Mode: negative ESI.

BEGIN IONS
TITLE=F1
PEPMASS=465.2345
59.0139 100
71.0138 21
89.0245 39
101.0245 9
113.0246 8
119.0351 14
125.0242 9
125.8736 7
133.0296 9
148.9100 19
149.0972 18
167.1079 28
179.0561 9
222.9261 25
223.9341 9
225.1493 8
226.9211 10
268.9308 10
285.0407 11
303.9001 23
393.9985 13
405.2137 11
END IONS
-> Mass differences fit C2H4O2 to 405.2137. Tentative composition C21H37O11-. Collision energy 27.5.

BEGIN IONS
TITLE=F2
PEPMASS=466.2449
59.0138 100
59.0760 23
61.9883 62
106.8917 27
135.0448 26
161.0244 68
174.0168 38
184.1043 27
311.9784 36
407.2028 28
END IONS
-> Peaks explained: 161.0244 C9H5O3-, 135.0448 C8H7O2-, 59.0138 C2H3O2-. Tentative composition C24H36NO8-. Collision energy 27.5.

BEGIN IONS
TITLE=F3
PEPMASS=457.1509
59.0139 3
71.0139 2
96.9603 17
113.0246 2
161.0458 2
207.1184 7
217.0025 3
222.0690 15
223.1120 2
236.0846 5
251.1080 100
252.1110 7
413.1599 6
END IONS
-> Unknown. Collision energy 27.5.

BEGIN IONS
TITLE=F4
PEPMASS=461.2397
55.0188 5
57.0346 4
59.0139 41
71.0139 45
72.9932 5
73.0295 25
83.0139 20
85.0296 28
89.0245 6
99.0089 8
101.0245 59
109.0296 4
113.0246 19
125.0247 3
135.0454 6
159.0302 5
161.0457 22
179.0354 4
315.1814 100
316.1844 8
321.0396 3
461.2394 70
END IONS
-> Mass differences fit C6H10O4 to 315.1814. Likely CC1OC(OCC2OC(OCC3CCC4CC3C4(C)C)C(O)C(O)C2O)C(O)C(O)C1O or a close isomer (C22H38O10, [M-H]-). Class: Prenol lipids. Collision energy 27.5.

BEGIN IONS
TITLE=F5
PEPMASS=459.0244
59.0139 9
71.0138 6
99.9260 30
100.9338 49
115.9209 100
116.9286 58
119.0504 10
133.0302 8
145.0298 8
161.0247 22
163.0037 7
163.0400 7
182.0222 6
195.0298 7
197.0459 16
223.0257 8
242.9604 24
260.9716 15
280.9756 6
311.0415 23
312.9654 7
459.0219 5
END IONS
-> By mass alone: 71.0138 C3H3O2-, 59.0139 C2H3O2-. Collision energy 27.5.

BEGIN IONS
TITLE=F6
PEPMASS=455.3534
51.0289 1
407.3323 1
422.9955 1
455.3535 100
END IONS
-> The ion is C30H47O3-. Collision energy 27.5.

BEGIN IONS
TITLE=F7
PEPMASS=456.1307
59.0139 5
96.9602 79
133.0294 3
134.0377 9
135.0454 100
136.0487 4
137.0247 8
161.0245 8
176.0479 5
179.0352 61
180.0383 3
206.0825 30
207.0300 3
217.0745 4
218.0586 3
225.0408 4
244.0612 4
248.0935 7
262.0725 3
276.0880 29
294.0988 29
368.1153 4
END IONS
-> Tentative composition C23H22NO9-. Collision energy 27.5.

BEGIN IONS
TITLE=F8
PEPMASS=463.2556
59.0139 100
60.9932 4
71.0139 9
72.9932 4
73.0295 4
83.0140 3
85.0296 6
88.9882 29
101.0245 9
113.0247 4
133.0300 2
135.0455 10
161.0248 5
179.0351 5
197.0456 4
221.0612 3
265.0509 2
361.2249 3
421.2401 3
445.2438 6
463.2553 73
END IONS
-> Fragment formulas: 135.0455 C8H7O2-, 101.0245 C4H5O3-, 88.9882 C2HO4-, 85.0296 C4H5O2-, 71.0139 C3H3O2-, 59.0139 C2H3O2-. Tentative composition C22H39O10-. Collision energy 27.5.

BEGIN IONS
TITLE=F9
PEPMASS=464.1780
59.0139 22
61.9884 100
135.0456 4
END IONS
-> Ranked ion formulas (unconfirmed): C19H30NO12- (score 0.82, explains 95%). Assuming C19H30NO12-: peaks explained: 135.0456 C8H7O2-, 59.0139 C2H3O2-. Collision energy 27.5.

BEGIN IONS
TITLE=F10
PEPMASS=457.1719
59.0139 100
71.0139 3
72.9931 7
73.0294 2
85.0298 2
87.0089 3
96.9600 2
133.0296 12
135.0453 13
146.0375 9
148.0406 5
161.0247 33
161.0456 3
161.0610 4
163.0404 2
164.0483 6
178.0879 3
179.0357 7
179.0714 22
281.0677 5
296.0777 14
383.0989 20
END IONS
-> Peaks explained: 383.0989 C17H19O10-, 179.0714 C10H11O3-, 161.0247 C9H5O3-, 59.0139 C2H3O2-. Tentative composition C21H29O11-. Collision energy 27.5.

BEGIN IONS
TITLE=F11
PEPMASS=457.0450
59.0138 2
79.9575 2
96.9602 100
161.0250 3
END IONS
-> Ranked ion formulas (unconfirmed): C18H17O12S- (score 0.89, explains 100%). The first would be C18H18O12S as [M-H]-. Collision energy 27.5.

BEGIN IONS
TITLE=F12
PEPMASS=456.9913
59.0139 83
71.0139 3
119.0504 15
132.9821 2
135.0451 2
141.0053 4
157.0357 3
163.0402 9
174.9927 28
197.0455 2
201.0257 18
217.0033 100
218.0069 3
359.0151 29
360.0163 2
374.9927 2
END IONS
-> Mass differences fit H3PO4 to 359.0151. By mass alone: 59.0139 C2H3O2-. Collision energy 27.5.

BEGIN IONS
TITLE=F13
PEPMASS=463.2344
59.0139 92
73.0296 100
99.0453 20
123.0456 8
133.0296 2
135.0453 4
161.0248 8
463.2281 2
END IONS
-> Tentative composition C25H35O8-. Collision energy 27.5.

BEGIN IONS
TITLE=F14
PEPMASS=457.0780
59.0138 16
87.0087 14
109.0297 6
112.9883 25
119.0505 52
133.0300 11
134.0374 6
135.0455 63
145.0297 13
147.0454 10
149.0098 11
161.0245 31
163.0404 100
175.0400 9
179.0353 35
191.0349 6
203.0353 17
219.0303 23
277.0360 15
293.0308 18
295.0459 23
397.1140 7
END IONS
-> [M-H]- of C22H18O11, probably O=C(C=Cc1ccc(O)cc1)OC(C(=O)O)C(OC(=O)C=Cc1ccc(O)c(O)c1)C(=O)O. Class: Cinnamic acids and derivatives. Collision energy 27.5.
Structure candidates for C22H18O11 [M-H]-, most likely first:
  O=C(C=Cc1ccc(O)cc1)OC(C(=O)O)C(OC(=O)C=Cc1ccc(O)c(O)c1)C(=O)O, p=0.72
  not listed, p=0.28

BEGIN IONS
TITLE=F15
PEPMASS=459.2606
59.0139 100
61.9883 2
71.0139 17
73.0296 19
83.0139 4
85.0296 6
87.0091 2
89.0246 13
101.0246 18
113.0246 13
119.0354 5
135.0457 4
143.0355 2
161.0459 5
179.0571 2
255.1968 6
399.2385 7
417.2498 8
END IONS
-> Ion C23H39O9-, likely [M-H]- of C23H40O9; structure open. Collision energy 27.5.

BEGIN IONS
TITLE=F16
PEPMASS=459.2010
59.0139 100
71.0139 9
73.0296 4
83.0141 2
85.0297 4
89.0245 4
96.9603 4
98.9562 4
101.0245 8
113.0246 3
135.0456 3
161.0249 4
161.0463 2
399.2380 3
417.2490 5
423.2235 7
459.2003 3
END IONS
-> Tentatively CCCCCCCCOC1OC(COC2OCC(O)C(O)C2O)C(O)C(O)C1O or a related isomer (C19H36O10, [M+Cl]-). Class: Fatty Acyls. Collision energy 27.5.
Structure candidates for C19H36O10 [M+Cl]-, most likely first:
  CCCCCCCCOC1OC(COC2OCC(O)C(O)C2O)C(O)C(O)C1O, p=0.06
  CCCCCCCCOC1OC(CO)C(O)C(O)C1OC1OCC(O)C(O)C1O, p=0.06
  CCCCCCCCOC1OC(COC2OC(CO)C(O)C2O)C(O)C(O)C1O, p=0.04
  CCCCCCCCOC1OC(C(CO)OC2OC(CO)C(O)C2O)C(O)C1O, p=0.04
  not listed, p=0.80

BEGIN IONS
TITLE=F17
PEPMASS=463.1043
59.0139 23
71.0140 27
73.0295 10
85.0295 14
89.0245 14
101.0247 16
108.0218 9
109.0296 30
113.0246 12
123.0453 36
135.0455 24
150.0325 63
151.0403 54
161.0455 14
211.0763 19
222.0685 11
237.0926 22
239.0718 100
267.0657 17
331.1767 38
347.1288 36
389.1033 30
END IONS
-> By mass alone: 123.0453 C7H7O2-, 113.0246 C5H5O3-, 109.0296 C6H5O2-, 101.0247 C4H5O3-, 89.0245 C3H5O3-, 85.0295 C4H5O2-, 71.0140 C3H3O2-, 59.0139 C2H3O2-. Ranked ion formulas (unconfirmed): C25H19O9- (score 0.87, explains 90%). The first would be C25H20O9 as [M-H]-. Collision energy 27.5.

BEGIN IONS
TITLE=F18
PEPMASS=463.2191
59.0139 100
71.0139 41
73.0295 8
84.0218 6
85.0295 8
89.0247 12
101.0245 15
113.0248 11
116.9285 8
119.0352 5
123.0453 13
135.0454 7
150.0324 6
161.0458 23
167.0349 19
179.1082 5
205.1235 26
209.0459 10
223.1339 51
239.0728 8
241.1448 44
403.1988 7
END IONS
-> Ion C21H35O11-, likely [M+CH3COO]- of C19H32O9; structure open. Collision energy 27.5.

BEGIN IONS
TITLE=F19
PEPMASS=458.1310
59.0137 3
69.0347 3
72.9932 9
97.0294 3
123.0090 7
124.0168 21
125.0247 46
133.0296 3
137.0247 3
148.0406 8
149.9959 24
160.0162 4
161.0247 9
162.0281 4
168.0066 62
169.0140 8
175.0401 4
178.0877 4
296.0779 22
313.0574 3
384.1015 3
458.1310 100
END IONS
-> Mass differences fit C6H10O5 to 296.0779. By mass alone: 125.0247 C6H5O3-, 72.9932 C2HO3-. Ranked ion formulas (unconfirmed): C19H24NO12- (score 0.88, explains 91%). The first would be C19H25NO12 as [M-H]-. Collision energy 27.5.

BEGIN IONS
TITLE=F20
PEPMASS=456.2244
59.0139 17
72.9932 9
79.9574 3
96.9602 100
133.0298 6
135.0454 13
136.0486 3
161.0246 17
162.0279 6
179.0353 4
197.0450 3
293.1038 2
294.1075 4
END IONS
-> By mass alone: 72.9932 C2HO3-, 59.0139 C2H3O2-. Ranked ion formulas (unconfirmed): C23H38NO4S2- (score 0.12, explains 81%). Collision energy 27.5.

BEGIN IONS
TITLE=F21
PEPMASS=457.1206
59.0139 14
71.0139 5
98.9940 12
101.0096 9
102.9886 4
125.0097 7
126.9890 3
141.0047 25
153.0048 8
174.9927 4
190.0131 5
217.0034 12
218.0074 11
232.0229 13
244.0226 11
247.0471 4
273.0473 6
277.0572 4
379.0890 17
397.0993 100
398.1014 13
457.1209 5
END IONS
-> Mass differences fit C2H4O2 to 397.0993. By mass alone: 71.0139 C3H3O2-, 59.0139 C2H3O2-. Collision energy 27.5.

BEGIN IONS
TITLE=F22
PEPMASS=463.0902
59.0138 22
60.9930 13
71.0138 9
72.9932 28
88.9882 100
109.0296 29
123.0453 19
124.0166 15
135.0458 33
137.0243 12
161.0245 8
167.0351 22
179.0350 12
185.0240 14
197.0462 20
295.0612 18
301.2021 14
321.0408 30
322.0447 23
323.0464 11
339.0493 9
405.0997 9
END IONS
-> By mass alone: 123.0453 C7H7O2-, 109.0296 C6H5O2-, 72.9932 C2HO3-, 71.0138 C3H3O2-, 59.0138 C2H3O2-. Ranked ion formulas (unconfirmed): C22H15N4O8- (score 0.12, explains 88%). Collision energy 27.5.
